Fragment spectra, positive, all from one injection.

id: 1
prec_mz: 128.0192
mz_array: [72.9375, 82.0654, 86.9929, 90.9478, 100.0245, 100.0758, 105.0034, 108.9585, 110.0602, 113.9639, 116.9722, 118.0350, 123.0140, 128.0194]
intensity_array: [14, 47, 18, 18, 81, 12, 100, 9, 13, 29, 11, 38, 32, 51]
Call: Probably not a sample metabolite as such: magnesium adduct ion, MgC3H6NO3+. (p = 0.67). tR 79 s.

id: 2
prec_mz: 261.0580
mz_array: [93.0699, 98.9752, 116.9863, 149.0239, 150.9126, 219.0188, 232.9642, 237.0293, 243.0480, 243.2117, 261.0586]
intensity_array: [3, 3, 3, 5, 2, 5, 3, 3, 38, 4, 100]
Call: Likely formula C8H14O8 ([M+Na]+, ion C8H14NaO8+). A better scan would help confirm this. (p = 0.91). tR 79 s.
Peak formulas, by exact mass: 261.0586 precursor; 243.0480 C8H12NaO7+ loss of H2O

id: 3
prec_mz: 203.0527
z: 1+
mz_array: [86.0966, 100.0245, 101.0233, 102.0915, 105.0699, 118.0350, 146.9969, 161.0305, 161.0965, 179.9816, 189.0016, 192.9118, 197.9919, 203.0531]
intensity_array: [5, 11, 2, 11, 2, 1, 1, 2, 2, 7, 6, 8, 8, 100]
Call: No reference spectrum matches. No formula scored well. Fragments with one fitting formula: 105.0699 C8H9+. tR 78 s.

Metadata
Source given for the study: Solanum lycopersicum
MS platform: Q Exactive
Preparation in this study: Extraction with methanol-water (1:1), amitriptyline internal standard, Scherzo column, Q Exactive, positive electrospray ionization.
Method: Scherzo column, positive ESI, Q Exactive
Material: soil
Extract: methanol-water (1:1)
Project: Tomato Endophyte Positive Mode
